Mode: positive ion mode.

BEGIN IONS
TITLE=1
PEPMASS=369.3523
81.0710 1 C6H9+
88.1131 8
95.0856 2 C7H11+
102.1279 4
109.1010 2 C8H13+
119.0855 2 C9H11+
133.0988 1
135.1172 4 C10H15+
147.1162 6 C11H15+
149.1323 2 C11H17+
155.0805 2
161.1318 7 C12H17+
175.1479 3 C13H19+
189.1649 2 C14H21+
197.1281 2
215.1797 2 C16H23+
229.1947 2 C17H25+
243.2101 3 C18H27+
257.2237 1
259.2408 2 C19H31+
268.1345 2
273.2584 2 C20H33+ (C7H12 lost)
282.1808 3
282.2130 2
309.1849 2
310.1760 2
327.1971 2
369.3520 100 C27H45+ (precursor)
END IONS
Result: Best ion formula, uncertain: C27H45+. Retention 928 s.

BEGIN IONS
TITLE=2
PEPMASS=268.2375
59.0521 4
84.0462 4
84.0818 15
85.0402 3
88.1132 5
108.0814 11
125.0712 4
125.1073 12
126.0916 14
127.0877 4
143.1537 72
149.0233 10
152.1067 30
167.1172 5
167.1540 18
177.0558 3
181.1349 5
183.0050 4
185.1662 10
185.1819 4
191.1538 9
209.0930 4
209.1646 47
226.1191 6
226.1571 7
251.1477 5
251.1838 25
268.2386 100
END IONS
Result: Mass differences fit C3H9N to 209.1646. Low-mass fragments fit 167.1540 C10H19N2+, 143.1537 C8H19N2+, 127.0877 C6H11N2O+, 125.1073 C7H13N2+, 108.0814 C7H10N+, 88.1132 C5H14N+, 84.0818 C5H10N+. Often a marker: 84.0818 (lysine or pipecolate immonium); isomers are possible. Tentative formulas, best first: C15H30N3O+ 0.11. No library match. Retention 936 s.

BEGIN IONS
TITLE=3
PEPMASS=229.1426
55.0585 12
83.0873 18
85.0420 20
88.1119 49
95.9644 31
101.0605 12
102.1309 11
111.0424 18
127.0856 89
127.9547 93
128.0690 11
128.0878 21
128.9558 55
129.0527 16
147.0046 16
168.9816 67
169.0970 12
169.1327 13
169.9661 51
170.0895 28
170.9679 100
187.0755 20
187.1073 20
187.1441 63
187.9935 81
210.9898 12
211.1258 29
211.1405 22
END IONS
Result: Best ion formula, uncertain: C12H21O4+. This spectrum alone may not be enough to confirm it. Some main peaks are unassigned, so the spectrum may be mixed. Retention 963 s.

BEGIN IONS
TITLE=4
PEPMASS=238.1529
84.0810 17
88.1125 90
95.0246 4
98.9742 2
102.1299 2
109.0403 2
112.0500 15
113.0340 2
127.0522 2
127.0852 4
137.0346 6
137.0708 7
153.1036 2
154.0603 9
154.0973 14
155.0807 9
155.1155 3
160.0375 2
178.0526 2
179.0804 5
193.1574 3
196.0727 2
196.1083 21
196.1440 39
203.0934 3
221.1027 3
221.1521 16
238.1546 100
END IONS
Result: Low-mass fragments fit 154.0973 C7H12N3O+, 112.0500 C4H6N3O+, 88.1125 C5H14N+, 84.0810 C5H10N+. Often a marker: 84.0810 (lysine or pipecolate immonium); isomers are possible. Formula: undetermined. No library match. Retention 983 s.

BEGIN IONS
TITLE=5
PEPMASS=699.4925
120.9666 1
309.1313 1
429.2386 1
579.5344 17 C35H72NaO4+
601.5145 23 C37H70NaO4+ (H3PO4 lost)
639.1581 1
699.4923 100 C37H73NaO8P+ (precursor)
END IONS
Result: C37H73NaO8P+; most likely C37H73O8P as [M+Na]+. No structure assigned. Likely class: Glycerophospholipids. Retention 1003 s.

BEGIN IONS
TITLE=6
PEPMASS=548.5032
88.1124 4
102.1294 4
107.0494 17 C7H7O+
149.0593 36 C9H9O2+
163.1121 5 C11H15O+
167.0698 20 C9H11O3+
205.1225 3
219.1744 3
317.1063 3
419.3517 88 C27H47O3+
475.4138 100 C31H55O3+ (C4H11N lost)
489.2518 8
489.2840 2
513.4152 2
531.4763 16 C35H63O3+ (NH3 lost)
548.5029 89 C35H66NO3+ (precursor)
END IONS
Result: Likely Irganox 1076, CCCCCCCCCCCCCCCCCCOC(=O)CCc1cc(C(C)(C)C)c(O)c(C(C)(C)C)c1 or a close isomer (C35H62O3, [M+NH4]+). Likely class: Fatty Acyls. Retention 1008 s.
Ranked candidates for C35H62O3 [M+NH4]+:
  Irganox 1076, CCCCCCCCCCCCCCCCCCOC(=O)CCc1cc(C(C)(C)C)c(O)c(C(C)(C)C)c1 0.45
  octadecyl 3-(2,3-ditert-butyl-4-hydroxyphenyl)propanoate, CCCCCCCCCCCCCCCCCCOC(=O)CCc1ccc(O)c(C(C)(C)C)c1C(C)(C)C 0.03
  other 0.52

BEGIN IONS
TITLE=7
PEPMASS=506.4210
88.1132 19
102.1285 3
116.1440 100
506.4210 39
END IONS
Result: Tentative formulas, best first: C31H56NO4+ 0.85. If C31H56NO4+: main product ions: 116.1440 C7H18N+, 88.1132 C5H14N+. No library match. Retention 1011 s.

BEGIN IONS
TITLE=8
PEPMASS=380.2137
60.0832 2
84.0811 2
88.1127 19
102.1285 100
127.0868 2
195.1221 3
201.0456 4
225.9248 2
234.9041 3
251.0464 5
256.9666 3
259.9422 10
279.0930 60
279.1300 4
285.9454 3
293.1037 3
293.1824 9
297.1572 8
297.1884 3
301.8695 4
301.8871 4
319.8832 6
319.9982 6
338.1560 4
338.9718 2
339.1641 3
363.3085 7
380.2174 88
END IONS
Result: Low-mass fragments fit 102.1285 C6H16N+, 88.1127 C5H14N+. Formula: undetermined. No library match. Retention 1020 s.

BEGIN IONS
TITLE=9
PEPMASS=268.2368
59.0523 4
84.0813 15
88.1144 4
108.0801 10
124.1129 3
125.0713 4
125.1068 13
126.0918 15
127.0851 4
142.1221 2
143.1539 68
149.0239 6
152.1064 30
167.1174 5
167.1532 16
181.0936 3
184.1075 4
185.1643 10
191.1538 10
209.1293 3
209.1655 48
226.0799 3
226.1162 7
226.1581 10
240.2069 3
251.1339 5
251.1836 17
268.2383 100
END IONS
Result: Low-mass fragments fit 143.1539 C8H19N2+. Formula: undetermined. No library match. Retention 1056 s.

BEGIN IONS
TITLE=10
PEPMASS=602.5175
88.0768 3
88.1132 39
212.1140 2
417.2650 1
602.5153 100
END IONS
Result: Low-mass fragments fit 88.1132 C5H14N+, 88.0768 C4H10NO+. Tentative formulas, best first: C38H68NO4+ 0.15. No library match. Retention 1062 s.

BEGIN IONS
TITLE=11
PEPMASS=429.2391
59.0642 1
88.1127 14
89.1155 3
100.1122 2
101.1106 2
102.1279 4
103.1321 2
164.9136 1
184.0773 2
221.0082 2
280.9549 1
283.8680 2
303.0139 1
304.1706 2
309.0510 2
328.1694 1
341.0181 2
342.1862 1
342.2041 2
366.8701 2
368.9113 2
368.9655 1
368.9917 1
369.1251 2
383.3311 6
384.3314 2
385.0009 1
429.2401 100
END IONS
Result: Best ion formula, uncertain: C24H33N2O5+. Retention 1069 s.

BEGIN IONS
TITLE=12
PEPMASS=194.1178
58.0686 4
77.0395 4 C6H5+
107.0502 21 C7H7O+ (C4H9NO lost)
135.0435 51 C8H7O2+ (C3H9N lost)
135.0927 4
152.0802 3
152.1201 2
176.1101 1
194.1182 100 C11H16NO2+ (precursor)
END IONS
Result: Tentatively (4-carboxyphenyl)methyl-trimethylazanium, C[N+](C)(C)Cc1ccc(C(=O)O)cc1 (C11H16NO2, [M]+). Retention 1070 s.
Ranked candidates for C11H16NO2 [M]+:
  (4-carboxyphenyl)methyl-trimethylazanium, C[N+](C)(C)Cc1ccc(C(=O)O)cc1 0.55
  (3-carboxyphenyl)methyl-trimethylazanium, C[N+](C)(C)Cc1cccc(C(=O)O)c1 0.06
  other 0.39

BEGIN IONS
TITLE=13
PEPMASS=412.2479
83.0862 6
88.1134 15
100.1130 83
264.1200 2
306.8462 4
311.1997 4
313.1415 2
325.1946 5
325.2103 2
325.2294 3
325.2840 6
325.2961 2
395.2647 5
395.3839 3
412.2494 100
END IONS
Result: Low-mass fragments fit 100.1130 C6H14N+, 83.0862 C6H11+. Tentative formulas, best first: C18H39NO7P+ 0.10. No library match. Retention 1071 s.

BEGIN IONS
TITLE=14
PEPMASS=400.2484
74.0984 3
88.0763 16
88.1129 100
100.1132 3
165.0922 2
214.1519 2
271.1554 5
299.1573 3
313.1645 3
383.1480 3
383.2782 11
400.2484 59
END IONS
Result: Tentative formulas, best first: C24H34NO4+ 0.64. If C24H34NO4+: peaks explained: 88.1129 C5H14N+, 88.0763 C4H10NO+. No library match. Retention 1074 s.

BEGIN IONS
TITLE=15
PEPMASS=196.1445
73.0305 13
109.0428 4
112.0517 49 C4H6N3O+ (C6H12 lost)
113.9456 9
113.9569 7
136.0750 5 C8H10NO+ (C2H8N2 lost)
137.0358 15
151.1026 3
154.0981 60 C7H12N3O+ (C3H6 lost)
161.0999 3
179.0893 4
179.0981 8
196.1460 100 C10H18N3O+ (precursor)
END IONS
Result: Best ion formula, uncertain: C10H18N3O+. Another ion of the same compound would help confirm this. Retention 1075 s.

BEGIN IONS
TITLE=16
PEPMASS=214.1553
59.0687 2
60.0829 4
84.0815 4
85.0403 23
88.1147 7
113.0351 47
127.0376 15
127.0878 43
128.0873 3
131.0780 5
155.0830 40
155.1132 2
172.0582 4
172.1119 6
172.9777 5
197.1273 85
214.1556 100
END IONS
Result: Best ion formula, uncertain: C10H20N3O2+. This scan alone may not settle the call. Retention 1075 s.

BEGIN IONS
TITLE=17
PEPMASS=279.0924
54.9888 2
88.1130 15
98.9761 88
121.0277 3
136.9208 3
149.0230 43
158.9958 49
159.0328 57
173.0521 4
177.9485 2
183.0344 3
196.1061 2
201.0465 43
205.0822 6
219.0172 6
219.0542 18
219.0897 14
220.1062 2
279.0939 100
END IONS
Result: Likely metal adduct ion. Retention 1075 s.

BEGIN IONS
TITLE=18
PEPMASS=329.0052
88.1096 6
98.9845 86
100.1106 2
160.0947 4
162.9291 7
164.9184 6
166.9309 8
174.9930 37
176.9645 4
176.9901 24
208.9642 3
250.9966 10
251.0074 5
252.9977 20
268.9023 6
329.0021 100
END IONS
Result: Best ion formula, uncertain: C9H19Cl3O4P+. The selected precursor is its M+2 isotope peak. Retention 1076 s.

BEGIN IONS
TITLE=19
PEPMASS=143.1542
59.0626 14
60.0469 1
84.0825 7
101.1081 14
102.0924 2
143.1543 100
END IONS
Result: C8H19N2+; most likely C8H18N2 as [M+H]+. No structure assigned. Retention 1078 s.

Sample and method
Organism or sample type: Homo sapiens
Study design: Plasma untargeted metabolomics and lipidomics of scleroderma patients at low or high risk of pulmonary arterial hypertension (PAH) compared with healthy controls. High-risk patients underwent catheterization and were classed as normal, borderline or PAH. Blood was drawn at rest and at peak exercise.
Material: plasma
Method: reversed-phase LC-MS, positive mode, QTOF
Clinical group: healthy control
Treatment: peak exercise
Data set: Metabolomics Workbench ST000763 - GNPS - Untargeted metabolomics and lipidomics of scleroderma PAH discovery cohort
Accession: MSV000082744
